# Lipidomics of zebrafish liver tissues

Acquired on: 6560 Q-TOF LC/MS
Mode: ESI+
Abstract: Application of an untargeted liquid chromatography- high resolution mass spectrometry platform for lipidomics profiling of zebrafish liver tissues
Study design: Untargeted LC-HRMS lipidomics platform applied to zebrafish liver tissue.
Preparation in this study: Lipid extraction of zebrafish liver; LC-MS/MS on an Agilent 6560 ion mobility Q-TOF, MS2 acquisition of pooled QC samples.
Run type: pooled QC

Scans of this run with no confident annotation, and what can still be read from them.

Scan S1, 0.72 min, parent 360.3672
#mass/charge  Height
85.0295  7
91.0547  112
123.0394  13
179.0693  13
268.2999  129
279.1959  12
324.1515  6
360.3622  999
[M]+ of C25H46N; a weak lead is Cetalkonium, CCCCCCCCCCCCCCCC[N+](C)(C)Cc1ccccc1 or something close to it.
Candidates for C25H46N [M]+, with the chance of each: Cetalkonium, CCCCCCCCCCCCCCCC[N+](C)(C)Cc1ccccc1: 0.62; benzyl-ethyl-methyl-pentadecylazanium, CCCCCCCCCCCCCCC[N+](C)(CC)Cc1ccccc1: 0.09; none of these: 0.29
Peaks: 360.3622 C25H46N+ (precursor); 268.2999 C18H38N+ (C7H8 lost); 91.0547 C7H7+

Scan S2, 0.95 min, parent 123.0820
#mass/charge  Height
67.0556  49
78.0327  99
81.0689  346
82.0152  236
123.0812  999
Best ion formula, uncertain: C8H11O+.

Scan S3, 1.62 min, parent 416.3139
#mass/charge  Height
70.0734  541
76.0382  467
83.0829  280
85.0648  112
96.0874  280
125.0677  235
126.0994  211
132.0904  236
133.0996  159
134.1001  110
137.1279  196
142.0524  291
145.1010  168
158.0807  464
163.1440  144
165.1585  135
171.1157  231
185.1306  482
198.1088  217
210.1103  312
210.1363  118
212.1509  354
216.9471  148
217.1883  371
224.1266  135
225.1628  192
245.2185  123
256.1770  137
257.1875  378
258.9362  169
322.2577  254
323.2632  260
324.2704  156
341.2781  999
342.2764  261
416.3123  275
Losses from the precursor: C2H5NO2 to 341.2781. Fragments with one fitting formula: 145.1010 C11H13+, 76.0382 C2H6NO2+. Formula: undetermined. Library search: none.
